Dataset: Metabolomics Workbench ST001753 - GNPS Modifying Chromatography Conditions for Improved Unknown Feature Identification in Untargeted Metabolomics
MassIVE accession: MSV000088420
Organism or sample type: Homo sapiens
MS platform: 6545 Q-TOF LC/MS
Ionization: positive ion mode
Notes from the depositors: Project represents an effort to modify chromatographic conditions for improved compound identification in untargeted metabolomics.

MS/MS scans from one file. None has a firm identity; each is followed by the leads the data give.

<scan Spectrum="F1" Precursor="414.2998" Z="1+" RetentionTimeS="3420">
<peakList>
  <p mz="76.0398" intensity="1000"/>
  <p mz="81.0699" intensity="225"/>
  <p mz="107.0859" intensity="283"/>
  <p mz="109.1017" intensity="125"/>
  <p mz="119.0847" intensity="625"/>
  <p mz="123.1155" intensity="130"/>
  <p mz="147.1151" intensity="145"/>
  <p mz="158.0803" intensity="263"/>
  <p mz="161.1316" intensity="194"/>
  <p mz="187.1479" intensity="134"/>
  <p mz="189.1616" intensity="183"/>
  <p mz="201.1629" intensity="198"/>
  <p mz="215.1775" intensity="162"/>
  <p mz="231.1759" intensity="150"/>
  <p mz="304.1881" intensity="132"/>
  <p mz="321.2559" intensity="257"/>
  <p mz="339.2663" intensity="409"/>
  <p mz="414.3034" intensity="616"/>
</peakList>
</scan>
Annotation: Mass differences fit C2H5NO2 to 339.2663. Candidate ion formulas, none certain: C26H40NO3+ (score 0.80, explains 84%). Under C26H40NO3+: fragments: 339.2663 C24H35O+, 321.2559 C24H33+, 304.1881 C18H26NO3+, 215.1775 C16H23+, 201.1629 C15H21+, 187.1479 C14H19+, 161.1316 C12H17+, 158.0803 C7H12NO3+, 123.1155 C9H15+, 119.0847 C9H11+, 109.1017 C8H13+, 107.0859 C8H11+, 81.0699 C6H9+, 76.0398 C2H6NO2+. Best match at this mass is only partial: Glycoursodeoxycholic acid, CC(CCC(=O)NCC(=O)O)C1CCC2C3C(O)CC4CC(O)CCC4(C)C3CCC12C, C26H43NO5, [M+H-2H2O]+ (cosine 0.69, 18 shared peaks). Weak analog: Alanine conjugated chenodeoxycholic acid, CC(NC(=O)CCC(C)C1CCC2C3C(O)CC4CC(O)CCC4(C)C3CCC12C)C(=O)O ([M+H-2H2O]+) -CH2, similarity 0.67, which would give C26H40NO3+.

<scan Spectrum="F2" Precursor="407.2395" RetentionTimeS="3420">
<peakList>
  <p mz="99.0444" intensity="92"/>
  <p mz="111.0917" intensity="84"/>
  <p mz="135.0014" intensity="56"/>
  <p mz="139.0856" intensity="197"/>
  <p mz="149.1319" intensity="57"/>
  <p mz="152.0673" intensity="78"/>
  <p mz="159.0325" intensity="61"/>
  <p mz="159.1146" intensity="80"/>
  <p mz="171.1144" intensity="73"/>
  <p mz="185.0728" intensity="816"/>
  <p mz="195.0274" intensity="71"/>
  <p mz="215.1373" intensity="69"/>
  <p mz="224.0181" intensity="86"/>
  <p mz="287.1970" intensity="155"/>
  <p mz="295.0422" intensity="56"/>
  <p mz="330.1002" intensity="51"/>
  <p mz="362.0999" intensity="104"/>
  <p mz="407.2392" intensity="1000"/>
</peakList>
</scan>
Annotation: Best ion formula, uncertain: C21H36NaO6+.

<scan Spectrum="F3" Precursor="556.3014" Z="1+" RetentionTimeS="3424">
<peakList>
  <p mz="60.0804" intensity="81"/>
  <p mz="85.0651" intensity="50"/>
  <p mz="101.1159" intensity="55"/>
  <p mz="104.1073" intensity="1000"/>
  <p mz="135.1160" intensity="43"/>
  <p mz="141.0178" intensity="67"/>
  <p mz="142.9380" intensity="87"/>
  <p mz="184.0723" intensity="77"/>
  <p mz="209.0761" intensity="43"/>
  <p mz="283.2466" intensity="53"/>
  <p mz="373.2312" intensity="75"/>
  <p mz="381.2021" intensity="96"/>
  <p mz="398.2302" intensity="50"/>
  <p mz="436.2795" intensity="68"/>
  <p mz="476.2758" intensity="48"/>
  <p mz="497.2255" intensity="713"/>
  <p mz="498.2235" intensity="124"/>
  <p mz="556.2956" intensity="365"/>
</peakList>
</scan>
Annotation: Mass differences fit C3H9N to 497.2255. Small ions: 104.1073 C5H14NO+, 60.0804 C3H10N+. Possible markers: 104.1073 (choline).

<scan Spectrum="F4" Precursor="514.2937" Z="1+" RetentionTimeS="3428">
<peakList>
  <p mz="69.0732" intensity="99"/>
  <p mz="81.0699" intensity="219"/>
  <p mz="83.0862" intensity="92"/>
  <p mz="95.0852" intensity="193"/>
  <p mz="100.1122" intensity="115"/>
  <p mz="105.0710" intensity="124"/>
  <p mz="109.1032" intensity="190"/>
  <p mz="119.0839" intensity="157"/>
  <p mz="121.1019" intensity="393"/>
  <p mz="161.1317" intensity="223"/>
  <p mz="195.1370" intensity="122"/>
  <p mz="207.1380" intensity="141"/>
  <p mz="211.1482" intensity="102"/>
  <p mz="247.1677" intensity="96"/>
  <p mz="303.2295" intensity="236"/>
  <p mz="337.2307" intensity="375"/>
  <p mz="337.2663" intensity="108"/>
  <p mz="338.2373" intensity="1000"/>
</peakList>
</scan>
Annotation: Small ions: 121.1019 C9H13+, 105.0710 C8H9+, 100.1122 C6H14N+, 95.0852 C7H11+, 83.0862 C6H11+, 81.0699 C6H9+.

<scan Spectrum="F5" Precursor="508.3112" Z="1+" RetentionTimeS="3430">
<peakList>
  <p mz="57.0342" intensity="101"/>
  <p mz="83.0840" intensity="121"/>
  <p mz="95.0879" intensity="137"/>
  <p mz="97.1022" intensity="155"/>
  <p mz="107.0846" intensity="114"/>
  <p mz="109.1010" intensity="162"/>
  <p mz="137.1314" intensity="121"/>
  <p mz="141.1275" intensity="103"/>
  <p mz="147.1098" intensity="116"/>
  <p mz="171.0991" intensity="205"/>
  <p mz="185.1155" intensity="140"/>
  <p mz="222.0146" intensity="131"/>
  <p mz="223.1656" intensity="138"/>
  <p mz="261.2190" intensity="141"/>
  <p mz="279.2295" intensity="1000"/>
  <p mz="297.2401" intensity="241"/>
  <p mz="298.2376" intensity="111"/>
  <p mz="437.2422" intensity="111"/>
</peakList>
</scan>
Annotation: C24H46NO10+; most likely C24H42O10 as [M+NH4]+. No structure assigned. Likely class: Fatty Acyls.
Structure candidates for C24H42O10 [M+NH4]+, most likely first: 0.13 9-Hydroxy-10-O-glucuronoside-12Z-octadecenoate, CCCCCC=CCC(OC1OC(C(=O)O)C(O)C(O)C1O)C(O)CCCCCCCC(=O)O; 0.11 12-Hydroxy-13-O-glucuronoside-octadec-9Z-enoate, CCCCCC(O)C(CC=CCCCCCCCC(=O)O)OC1OC(C(=O)O)C(O)C(O)C1O; 0.06 CCCCCC=CCCCC(O)C(CCCCCC(=O)O)OC1OC(C(=O)O)C(O)C(O)C1O; 0.05 10-Hydroxy-octadec-12Z-enoate-9-glucuronide, CCCCCC=CCC(O)C(CCCCCCCC(=O)O)OC1OC(C(=O)O)C(O)C(O)C1O; 0.04 12-O-Glucuronoside-13-hydroxyoctadec-9Z-enoate, CCCCCC(OC1OC(C(=O)O)C(O)C(O)C1O)C(O)CC=CCCCCCCCC(=O)O; 0.61 none of these
Peaks: m/z 298.2376 C17H32NO3+; m/z 297.2401 C18H33O3+; m/z 279.2295 C18H31O2+; m/z 261.2190 C18H29O+; m/z 185.1155 C10H17O3+; m/z 141.1275 C9H17O+; m/z 137.1314 C10H17+; m/z 109.1010 C8H13+; m/z 107.0846 C8H11+; m/z 97.1022 C7H13+; m/z 57.0342 C3H5O+

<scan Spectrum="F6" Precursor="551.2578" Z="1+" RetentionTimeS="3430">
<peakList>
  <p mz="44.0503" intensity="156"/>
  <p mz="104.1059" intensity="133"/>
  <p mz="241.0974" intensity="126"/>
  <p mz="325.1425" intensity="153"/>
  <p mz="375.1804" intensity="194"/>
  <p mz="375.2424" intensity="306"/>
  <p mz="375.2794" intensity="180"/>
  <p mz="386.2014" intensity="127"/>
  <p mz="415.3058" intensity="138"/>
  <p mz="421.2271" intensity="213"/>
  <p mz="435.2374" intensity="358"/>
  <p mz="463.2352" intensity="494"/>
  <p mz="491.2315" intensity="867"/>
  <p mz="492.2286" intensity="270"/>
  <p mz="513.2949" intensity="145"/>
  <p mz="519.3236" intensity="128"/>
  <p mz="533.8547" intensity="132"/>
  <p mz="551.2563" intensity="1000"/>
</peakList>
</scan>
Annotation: Small ions: 104.1059 C5H14NO+, 44.0503 C2H6N+. Possible markers: 104.1059 (choline).

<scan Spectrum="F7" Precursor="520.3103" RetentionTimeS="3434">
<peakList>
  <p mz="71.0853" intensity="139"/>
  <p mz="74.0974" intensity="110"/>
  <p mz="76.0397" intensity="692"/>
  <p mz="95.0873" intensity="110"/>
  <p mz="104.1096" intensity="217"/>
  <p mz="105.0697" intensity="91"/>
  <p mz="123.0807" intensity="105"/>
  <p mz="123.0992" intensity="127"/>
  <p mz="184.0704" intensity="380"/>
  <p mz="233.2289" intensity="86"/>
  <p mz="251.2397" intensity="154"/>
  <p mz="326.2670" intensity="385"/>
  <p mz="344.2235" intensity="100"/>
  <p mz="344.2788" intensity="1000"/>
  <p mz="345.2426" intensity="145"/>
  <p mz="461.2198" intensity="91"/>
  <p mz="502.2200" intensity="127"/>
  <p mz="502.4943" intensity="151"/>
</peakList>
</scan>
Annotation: Mass differences fit C6H8O6 to 344.2788. Small ions: 105.0697 C8H9+, 76.0397 C2H6NO2+, 74.0974 C4H12N+, 71.0853 C5H11+.

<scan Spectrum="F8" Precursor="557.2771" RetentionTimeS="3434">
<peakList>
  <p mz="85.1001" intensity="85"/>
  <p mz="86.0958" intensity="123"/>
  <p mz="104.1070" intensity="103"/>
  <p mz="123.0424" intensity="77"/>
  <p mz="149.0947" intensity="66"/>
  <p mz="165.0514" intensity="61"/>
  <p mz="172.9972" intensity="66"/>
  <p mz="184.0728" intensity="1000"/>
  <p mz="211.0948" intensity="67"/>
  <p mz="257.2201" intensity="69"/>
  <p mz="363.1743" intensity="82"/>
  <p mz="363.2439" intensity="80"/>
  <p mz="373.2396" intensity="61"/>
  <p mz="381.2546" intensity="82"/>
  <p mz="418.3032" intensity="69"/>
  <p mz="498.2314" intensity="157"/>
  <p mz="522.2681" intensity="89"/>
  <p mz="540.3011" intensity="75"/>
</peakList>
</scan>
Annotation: Small ions: 104.1070 C5H14NO+, 86.0958 C5H12N+, 85.1001 C6H13+.

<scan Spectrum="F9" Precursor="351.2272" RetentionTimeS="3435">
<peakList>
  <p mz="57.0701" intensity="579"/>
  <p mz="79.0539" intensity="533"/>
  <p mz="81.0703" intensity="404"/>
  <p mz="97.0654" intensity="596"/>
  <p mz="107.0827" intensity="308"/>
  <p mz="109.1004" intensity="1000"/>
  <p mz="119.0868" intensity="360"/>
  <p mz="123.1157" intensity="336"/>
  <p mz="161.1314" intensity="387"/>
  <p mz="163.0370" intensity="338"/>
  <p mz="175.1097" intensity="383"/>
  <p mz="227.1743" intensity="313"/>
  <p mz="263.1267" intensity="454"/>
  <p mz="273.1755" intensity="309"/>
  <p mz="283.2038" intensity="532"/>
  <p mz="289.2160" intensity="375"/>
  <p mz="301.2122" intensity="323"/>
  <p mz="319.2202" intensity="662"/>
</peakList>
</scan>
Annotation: Small ions: 97.0654 C6H9O+, 81.0703 C6H9+, 79.0539 C6H7+, 57.0701 C4H9+.

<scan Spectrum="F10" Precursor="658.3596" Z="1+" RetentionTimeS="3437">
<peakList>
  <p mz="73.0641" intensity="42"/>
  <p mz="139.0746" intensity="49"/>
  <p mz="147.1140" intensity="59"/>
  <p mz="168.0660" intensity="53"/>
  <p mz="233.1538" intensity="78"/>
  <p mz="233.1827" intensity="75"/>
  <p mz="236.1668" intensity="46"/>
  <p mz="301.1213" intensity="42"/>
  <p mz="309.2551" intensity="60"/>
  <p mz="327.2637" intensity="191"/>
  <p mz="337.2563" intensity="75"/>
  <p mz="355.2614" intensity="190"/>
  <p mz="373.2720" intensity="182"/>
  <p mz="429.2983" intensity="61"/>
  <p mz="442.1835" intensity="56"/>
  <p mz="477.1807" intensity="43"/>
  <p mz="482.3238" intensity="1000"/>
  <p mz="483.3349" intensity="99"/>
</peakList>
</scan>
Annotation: Best ion formula, uncertain: C36H52NO10+. This spectrum alone may not be enough to confirm it.
Peaks: m/z 482.3238 C30H44NO4+; m/z 442.1835 C24H28NO7+; m/z 429.2983 C27H41O4+; m/z 373.2720 C24H37O3+; m/z 355.2614 C24H35O2+; m/z 337.2563 C17H37O6+; m/z 309.2551 C23H33+; m/z 301.1213 C21H17O2+; m/z 233.1538 C15H21O2+; m/z 168.0660 C8H10NO3+; m/z 139.0746 C8H11O2+; m/z 73.0641 C4H9O+

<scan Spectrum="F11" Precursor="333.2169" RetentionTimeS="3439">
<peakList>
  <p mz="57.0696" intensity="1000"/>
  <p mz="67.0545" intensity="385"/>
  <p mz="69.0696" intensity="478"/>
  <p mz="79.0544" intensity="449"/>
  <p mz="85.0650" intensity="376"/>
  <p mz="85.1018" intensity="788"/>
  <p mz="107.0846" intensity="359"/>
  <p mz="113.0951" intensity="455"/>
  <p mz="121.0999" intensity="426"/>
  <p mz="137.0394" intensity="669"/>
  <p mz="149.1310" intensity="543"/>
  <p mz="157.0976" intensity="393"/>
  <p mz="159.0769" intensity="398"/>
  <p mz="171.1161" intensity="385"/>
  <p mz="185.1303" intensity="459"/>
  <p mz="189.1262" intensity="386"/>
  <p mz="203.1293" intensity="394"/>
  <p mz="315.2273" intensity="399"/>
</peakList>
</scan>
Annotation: Candidate ion formulas, none certain: C19H29N2O3+ (score 0.54, explains 86%). Top candidate: [M+H]+ of C19H28N2O3. Under C19H29N2O3+: peaks explained: 189.1262 C13H17O+, 171.1161 C13H15+, 159.0769 C6H11N2O3+, 157.0976 C7H13N2O2+, 149.1310 C11H17+, 121.0999 C9H13+, 113.0951 C7H13O+, 107.0846 C8H11+, 85.1018 C6H13+, 85.0650 C5H9O+, 79.0544 C6H7+, 69.0696 C5H9+, 67.0545 C5H7+, 57.0696 C4H9+.

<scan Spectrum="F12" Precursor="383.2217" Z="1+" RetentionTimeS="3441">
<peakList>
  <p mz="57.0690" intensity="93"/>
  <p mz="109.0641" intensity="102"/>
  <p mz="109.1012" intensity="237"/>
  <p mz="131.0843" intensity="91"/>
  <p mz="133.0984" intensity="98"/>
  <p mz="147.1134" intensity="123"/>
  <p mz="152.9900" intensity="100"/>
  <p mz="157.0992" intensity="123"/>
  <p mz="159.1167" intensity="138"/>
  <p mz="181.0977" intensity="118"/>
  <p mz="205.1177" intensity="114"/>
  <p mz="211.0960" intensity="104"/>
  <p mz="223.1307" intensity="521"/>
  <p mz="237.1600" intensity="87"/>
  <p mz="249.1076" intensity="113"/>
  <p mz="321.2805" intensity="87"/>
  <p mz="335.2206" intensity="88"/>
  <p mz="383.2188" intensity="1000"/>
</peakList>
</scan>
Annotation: Best ion formula, uncertain: C24H31O4+.

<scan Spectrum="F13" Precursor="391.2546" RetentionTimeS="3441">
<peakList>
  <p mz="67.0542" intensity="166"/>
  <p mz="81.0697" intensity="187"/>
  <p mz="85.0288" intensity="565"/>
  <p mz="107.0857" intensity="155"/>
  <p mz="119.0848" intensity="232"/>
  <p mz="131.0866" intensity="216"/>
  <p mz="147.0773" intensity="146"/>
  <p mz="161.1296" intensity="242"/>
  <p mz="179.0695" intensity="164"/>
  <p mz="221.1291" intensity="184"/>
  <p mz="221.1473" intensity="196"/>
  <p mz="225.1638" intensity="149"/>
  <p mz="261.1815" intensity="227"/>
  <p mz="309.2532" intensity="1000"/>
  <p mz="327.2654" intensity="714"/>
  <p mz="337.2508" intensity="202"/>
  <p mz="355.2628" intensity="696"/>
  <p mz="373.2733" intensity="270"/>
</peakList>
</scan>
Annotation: Small ions: 119.0848 C9H11+, 107.0857 C8H11+, 85.0288 C4H5O2+, 81.0697 C6H9+, 67.0542 C5H7+.

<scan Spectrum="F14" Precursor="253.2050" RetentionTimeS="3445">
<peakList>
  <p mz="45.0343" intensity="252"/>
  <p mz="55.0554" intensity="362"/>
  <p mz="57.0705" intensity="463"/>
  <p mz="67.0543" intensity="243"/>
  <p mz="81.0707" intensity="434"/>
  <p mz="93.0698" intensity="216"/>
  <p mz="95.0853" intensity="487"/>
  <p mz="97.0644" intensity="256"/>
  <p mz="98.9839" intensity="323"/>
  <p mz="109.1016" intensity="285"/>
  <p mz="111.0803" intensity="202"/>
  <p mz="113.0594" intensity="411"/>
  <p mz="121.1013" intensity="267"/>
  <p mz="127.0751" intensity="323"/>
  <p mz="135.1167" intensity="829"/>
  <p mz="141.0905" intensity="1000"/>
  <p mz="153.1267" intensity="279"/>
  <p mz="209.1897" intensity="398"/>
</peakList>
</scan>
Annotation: Small ions: 45.0343 C2H5O+.

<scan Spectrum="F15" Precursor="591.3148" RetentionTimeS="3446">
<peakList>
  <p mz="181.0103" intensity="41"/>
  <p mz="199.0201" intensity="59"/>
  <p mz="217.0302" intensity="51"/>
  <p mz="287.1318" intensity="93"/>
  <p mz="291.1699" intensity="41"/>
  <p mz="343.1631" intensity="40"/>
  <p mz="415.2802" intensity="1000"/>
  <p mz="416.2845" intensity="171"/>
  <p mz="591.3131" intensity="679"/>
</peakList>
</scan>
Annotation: Tentatively deoxycholic acid 3-glucuronide, CC(CCC(=O)O)C1CCC2C3CCC4CC(OC5OC(C(=O)O)C(O)C(O)C5O)CCC4(C)C3CC(O)C12C or a related isomer (C30H48O10, [M+Na]+). Likely class: Steroids and steroid derivatives.
Peaks: m/z 591.3131 precursor; m/z 415.2802 C24H40NaO4+; m/z 291.1699 C19H24NaO+; m/z 287.1318 C10H23O9+; m/z 217.0302 C6H10NaO7+; m/z 199.0201 C6H8NaO6+; m/z 181.0103 C6H6NaO5+

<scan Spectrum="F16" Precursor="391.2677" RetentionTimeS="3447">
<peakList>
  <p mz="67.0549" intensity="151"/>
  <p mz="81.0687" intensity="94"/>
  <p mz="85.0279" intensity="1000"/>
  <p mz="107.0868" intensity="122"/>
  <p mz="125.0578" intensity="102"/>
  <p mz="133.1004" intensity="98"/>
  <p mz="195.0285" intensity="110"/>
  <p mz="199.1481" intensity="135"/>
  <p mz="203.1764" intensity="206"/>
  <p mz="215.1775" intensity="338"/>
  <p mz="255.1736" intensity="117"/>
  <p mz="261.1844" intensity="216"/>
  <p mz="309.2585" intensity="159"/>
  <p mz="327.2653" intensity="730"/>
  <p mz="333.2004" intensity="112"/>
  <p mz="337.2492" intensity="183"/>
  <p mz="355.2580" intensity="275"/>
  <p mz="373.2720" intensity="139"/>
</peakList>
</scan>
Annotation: Small ions: 85.0279 C4H5O2+, 67.0549 C5H7+.

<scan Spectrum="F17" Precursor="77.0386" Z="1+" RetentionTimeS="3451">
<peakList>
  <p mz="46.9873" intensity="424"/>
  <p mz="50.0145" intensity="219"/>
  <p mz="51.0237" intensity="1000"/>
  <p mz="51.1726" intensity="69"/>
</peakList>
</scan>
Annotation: Best ion formula, uncertain: C6H5+.
Peaks: m/z 51.0237 C4H3+ (loss of C2H2)

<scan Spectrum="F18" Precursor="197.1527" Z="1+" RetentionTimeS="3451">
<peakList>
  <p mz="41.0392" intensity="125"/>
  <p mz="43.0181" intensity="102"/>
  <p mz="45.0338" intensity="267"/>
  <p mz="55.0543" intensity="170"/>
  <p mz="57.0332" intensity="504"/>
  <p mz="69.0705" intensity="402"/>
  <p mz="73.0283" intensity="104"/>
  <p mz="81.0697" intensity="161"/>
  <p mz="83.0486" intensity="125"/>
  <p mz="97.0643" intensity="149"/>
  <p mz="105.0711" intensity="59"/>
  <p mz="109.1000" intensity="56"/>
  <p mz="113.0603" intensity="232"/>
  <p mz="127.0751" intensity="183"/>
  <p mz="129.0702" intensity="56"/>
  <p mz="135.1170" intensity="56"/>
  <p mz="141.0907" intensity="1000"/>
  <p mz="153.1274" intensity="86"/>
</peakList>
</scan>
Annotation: C12H21O2+; most likely C12H20O2 as [M+H]+. No structure assigned.
Peaks: m/z 153.1274 C10H17O+ (loss of C2H4O); m/z 141.0907 C8H13O2+ (loss of C4H8); m/z 135.1170 C10H15+ (loss of C2H6O2); m/z 127.0751 C7H11O2+ (loss of C5H10); m/z 113.0603 C6H9O2+ (loss of C6H12); m/z 109.1000 C8H13+ (loss of C4H8O2); m/z 97.0643 C6H9O+; m/z 83.0486 C5H7O+; m/z 81.0697 C6H9+; m/z 73.0283 C3H5O2+; m/z 69.0705 C5H9+; m/z 57.0332 C3H5O+; m/z 55.0543 C4H7+; m/z 45.0338 C2H5O+; m/z 43.0181 C2H3O+; m/z 41.0392 C3H5+

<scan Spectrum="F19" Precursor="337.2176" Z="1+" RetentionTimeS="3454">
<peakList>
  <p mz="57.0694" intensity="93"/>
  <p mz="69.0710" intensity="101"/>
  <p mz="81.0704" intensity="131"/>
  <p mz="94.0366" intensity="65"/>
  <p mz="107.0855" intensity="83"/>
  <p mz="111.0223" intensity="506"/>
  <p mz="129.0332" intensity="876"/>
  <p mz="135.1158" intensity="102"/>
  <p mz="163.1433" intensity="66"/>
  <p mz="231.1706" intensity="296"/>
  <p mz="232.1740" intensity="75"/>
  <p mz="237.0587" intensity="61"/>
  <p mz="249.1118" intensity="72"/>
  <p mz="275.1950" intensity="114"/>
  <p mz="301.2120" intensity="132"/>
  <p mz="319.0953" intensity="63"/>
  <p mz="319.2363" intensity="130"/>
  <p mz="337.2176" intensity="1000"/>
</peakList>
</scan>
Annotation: Small ions: 163.1433 C7H19N2O2+, 107.0855 C8H11+, 81.0704 C6H9+, 69.0710 C5H9+, 57.0694 C4H9+.

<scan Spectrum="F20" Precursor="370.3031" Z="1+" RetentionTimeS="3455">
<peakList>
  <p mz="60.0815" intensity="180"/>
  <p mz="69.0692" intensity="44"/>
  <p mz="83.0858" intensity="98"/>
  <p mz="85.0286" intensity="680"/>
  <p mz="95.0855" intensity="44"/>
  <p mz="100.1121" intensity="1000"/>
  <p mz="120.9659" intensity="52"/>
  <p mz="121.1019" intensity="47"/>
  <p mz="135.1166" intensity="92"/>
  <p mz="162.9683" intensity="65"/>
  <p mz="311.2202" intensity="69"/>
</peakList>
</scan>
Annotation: Small ions: 135.1166 C10H15+, 100.1121 C6H14N+, 85.0286 C4H5O2+, 83.0858 C6H11+, 60.0815 C3H10N+. Possible markers: 85.0286 (the acylcarnitine marker).

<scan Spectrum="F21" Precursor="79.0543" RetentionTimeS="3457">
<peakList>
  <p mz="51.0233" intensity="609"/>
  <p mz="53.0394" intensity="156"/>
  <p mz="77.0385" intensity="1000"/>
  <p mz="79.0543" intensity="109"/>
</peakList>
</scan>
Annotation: Best ion formula, uncertain: C6H7+.

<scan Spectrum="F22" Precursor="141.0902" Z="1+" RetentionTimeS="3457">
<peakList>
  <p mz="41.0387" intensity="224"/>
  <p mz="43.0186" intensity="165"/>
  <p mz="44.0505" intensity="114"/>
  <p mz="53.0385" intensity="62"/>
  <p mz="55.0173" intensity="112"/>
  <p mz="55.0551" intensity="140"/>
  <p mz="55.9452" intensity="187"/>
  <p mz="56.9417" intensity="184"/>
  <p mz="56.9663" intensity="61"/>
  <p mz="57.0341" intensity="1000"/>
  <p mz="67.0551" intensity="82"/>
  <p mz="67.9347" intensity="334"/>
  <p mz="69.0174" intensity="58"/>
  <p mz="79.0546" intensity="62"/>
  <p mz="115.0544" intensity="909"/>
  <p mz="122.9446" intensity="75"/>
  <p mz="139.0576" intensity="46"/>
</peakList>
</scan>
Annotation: Best ion formula, uncertain: C8H13O2+.

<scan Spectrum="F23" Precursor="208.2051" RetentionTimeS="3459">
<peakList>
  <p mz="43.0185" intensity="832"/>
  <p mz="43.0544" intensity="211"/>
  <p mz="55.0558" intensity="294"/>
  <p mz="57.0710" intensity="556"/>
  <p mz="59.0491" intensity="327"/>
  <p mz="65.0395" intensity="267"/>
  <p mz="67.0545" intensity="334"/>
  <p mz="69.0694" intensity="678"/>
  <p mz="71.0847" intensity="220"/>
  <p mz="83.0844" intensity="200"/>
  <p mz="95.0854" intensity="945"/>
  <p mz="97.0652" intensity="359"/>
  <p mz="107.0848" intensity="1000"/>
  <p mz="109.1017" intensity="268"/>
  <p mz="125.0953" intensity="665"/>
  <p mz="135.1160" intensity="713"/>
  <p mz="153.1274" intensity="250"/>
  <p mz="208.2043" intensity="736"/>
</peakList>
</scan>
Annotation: Best ion formula, uncertain: C14H26N+.
Peaks: m/z 208.2043 precursor; m/z 135.1160 C10H15+ (loss of C4H11N); m/z 109.1017 C8H13+ (loss of C6H13N); m/z 107.0848 C8H11+; m/z 95.0854 C7H11+; m/z 83.0844 C6H11+; m/z 71.0847 C5H11+; m/z 69.0694 C5H9+; m/z 67.0545 C5H7+; m/z 65.0395 C5H5+; m/z 57.0710 C4H9+; m/z 43.0544 C3H7+

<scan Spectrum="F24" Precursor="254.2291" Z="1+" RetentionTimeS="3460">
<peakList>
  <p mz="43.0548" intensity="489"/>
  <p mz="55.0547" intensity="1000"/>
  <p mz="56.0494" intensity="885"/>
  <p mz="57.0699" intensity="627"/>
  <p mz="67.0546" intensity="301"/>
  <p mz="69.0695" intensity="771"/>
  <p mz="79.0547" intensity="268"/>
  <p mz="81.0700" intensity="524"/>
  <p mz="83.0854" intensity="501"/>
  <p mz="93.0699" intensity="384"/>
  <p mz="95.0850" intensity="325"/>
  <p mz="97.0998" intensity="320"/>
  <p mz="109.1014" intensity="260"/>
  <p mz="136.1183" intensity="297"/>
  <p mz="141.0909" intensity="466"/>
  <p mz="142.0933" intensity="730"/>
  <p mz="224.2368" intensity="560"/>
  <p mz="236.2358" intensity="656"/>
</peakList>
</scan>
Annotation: Small ions: 43.0548 C3H7+.

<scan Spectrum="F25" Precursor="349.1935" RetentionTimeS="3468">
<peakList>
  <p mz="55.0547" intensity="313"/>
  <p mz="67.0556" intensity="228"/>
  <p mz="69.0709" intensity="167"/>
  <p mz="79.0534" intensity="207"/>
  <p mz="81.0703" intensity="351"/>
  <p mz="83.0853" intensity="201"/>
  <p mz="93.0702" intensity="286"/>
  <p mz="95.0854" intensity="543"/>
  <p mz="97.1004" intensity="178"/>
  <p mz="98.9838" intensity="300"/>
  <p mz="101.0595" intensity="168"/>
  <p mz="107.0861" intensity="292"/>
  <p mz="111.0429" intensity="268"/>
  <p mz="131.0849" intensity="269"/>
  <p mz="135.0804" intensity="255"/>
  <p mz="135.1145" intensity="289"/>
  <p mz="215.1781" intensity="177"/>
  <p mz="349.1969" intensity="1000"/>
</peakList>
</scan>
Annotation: Small ions: 131.0849 C10H11+, 107.0861 C8H11+, 97.1004 C7H13+, 95.0854 C7H11+, 93.0702 C7H9+, 83.0853 C6H11+, 81.0703 C6H9+, 69.0709 C5H9+, 55.0547 C4H7+. Candidate ion formulas, none certain: C19H29N2O2S+ (score 0.37, explains 84%).
